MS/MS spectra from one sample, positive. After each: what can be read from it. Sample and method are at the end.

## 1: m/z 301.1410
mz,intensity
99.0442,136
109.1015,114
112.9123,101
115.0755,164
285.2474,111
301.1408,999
Tentative composition C16H22NaO4+. This scan alone may not settle the call. Eluted at 1.9 min. Collision energy 30.

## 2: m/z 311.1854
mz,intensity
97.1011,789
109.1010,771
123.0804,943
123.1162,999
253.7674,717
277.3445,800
Tentative composition C17H27O5+. The call may need more than this one scan. The spectrum may be mixed. Eluted at 1.9 min. Collision energy 30.

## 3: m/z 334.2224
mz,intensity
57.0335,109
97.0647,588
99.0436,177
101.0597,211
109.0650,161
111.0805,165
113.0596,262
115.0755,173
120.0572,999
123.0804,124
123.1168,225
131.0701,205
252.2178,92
C16H32NO6+; most likely C16H28O6 as [M+NH4]+. No structure assigned. The spectrum may be mixed. Eluted at 1.9 min. Collision energy 30.

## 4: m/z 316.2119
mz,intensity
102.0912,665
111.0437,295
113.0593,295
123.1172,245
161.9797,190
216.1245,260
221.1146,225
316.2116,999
Tentative composition C16H30NO5+. Eluted at 1.9 min. Collision energy 30.
Candidates for C16H29NO5 [M+H]+, with the chance of each: COC(=O)CCC(=O)OCCN1C(C)(C)CC(O)CC1(C)C 0.42 | not listed 0.58

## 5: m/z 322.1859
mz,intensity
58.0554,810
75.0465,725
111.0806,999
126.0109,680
Tentative composition C14H28NO7+. This scan alone may not settle the call. Eluted at 1.9 min. Collision energy 30.

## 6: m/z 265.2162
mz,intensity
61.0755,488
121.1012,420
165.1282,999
Tentative composition C17H29O2+. This scan alone may not settle the call. Eluted at 1.9 min. Collision energy 30.

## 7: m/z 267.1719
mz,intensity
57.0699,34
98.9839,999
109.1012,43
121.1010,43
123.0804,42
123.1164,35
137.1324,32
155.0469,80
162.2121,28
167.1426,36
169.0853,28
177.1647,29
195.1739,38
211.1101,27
[M+H]+ of C12H27O4P, probably Tributyl phosphate, CCCCOP(=O)(OCCCC)OCCCC. The spectrum may be mixed. Eluted at 1.9 min. Collision energy 30.
Candidates for C12H27O4P [M+H]+, with the chance of each: Tributyl phosphate, CCCCOP(=O)(OCCCC)OCCCC 0.88 | not listed 0.12

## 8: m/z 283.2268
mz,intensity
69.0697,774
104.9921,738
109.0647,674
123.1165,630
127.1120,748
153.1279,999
Tentative composition C17H31O3+. The spectrum may be mixed. Eluted at 1.9 min. Collision energy 30.
Candidates for C17H30O3 [M+H]+, with the chance of each: (4,6,8-trimethyl-3-oxoundec-6-en-5-yl) propanoate, CCCC(C)C=C(C)C(OC(=O)CC)C(C)C(=O)CC 0.16 | 7-hydroxy-4,6,8,10-tetramethyltridec-8-ene-3,5-dione, CCCC(C)C=C(C)C(O)C(C)C(=O)C(C)C(=O)CC 0.06 | not listed 0.78

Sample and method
Species: Caenorhabditis elegans
Instrument: Thermo Orbitrap ID-X Tribrid
Method: positive mode lipidomics, C18
Genotype: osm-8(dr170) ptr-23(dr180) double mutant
Medium: NGM plates with OP50, 51 mM NaCl
Time: day 1 adult
Material: whole worms (day 1 adults)
This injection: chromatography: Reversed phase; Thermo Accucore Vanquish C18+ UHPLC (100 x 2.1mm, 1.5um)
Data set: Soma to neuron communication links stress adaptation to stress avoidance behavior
